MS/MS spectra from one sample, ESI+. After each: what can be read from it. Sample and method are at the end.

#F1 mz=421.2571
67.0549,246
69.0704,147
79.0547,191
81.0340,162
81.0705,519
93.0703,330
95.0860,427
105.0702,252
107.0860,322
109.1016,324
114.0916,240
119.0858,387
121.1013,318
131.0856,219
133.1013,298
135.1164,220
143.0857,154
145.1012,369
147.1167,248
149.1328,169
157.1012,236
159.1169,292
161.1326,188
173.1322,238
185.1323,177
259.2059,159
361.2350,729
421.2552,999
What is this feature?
Fragments with one fitting formula: 173.1322 C13H17+, 161.1326 C12H17+, 157.1012 C12H13+, 149.1328 C11H17+, 143.0857 C11H11+, 119.0858 C9H11+, 109.1016 C8H13+, 107.0860 C8H11+, 105.0702 C8H9+, 95.0860 C7H11+, 93.0703 C7H9+, 81.0705 C6H9+, 81.0340 C5H5O+, 79.0547 C6H7+, 69.0704 C5H9+, 67.0549 C5H7+. Formula: undetermined. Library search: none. tR 5.7 min.

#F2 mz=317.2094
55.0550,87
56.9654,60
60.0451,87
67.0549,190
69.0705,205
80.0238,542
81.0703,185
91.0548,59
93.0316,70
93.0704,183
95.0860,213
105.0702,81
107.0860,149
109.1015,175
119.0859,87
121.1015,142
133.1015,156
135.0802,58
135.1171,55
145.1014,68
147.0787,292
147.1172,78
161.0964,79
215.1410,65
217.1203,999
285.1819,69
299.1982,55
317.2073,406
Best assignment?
Fragments with one fitting formula: 119.0859 C9H11+, 109.1015 C8H13+, 107.0860 C8H11+, 105.0702 C8H9+, 95.0860 C7H11+, 93.0704 C7H9+, 91.0548 C7H7+, 81.0703 C6H9+, 80.0238 C3H2N3+, 69.0705 C5H9+, 67.0549 C5H7+, 60.0451 C2H6NO+, 55.0550 C4H7+. Formula: undetermined. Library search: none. tR 5.7 min.

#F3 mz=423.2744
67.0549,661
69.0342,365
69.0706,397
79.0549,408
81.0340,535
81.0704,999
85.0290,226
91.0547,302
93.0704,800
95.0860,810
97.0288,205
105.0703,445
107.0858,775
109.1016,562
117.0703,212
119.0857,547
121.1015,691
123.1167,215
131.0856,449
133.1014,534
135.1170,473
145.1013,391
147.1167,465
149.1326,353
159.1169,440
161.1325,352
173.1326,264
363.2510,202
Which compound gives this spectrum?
Fragments with one fitting formula: 173.1326 C13H17+, 161.1325 C12H17+, 149.1326 C11H17+, 119.0857 C9H11+, 117.0703 C9H9+, 109.1016 C8H13+, 107.0858 C8H11+, 105.0703 C8H9+, 97.0288 C5H5O2+, 95.0860 C7H11+, 93.0704 C7H9+, 91.0547 C7H7+, 85.0290 C4H5O2+, 81.0704 C6H9+, 81.0340 C5H5O+, 79.0549 C6H7+, 69.0706 C5H9+, 69.0342 C4H5O+, 67.0549 C5H7+. Commonly read as 91.0547 (benzyl or tropylium), though other structures fit. Formula: undetermined. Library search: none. tR 5.7 min.

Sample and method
Organism or sample type: Euphorbiaceae
Acquired on: Q-Exactive Plus
Preparation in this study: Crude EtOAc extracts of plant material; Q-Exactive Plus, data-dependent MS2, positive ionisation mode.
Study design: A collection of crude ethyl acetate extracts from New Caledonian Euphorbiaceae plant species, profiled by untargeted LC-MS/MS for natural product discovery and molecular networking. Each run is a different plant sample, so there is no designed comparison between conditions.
Setting: New Caledonia
Material: plant crude extract
Method: Q-Exactive Plus, ddMS2, positive mode
Extract: ethyl acetate
Title: New Caledonian Euphorbiaceae part1
